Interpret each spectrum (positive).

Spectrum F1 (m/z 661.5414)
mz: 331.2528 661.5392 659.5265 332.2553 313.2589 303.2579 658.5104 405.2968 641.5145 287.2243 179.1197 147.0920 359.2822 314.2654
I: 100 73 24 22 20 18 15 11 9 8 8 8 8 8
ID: No confident formula. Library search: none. Retention 10.4 min.

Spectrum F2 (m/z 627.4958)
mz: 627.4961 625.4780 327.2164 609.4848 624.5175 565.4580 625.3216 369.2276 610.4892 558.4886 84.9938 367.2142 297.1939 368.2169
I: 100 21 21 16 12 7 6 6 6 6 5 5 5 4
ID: Precursor loses H2O to 609.4848. Candidate ion formulas, none certain: C35H67N2O7+ (score 0.93, explains 51%). Top candidate: [M+H]+ of C35H66N2O7. Assuming C35H67N2O7+: assigned ions: 609.4848 C35H65N2O6+, 565.4580 C33H61N2O5+, 327.2164 C18H31O5+. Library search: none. Retention 10.3 min.

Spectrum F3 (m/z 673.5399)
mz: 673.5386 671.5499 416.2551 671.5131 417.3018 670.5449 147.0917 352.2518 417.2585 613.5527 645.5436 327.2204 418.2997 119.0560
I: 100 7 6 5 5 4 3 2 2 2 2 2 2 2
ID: Precursor loses CO to 645.5436. No confident formula. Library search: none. Retention 10.5 min.

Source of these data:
Organism or sample type: Sarcophyton glaucum
Instrument: maXis
Study design: Extracts of soft corals collected around an island in Indonesia were profiled by LC-MS/MS for molecular networking of diterpenoids such as cembranes. Samples are individual coral colonies plus reference samples, with no experimental intervention.
Sample: setting: marine, 5-30 m depth; method: C18 reverse phase, ESI positive, maXis; extract: dichloromethane-methanol (1:1); material: soft coral, dried
Title: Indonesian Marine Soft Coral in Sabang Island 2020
Tags: Diterpenoid, Cembrane, Sabang Island
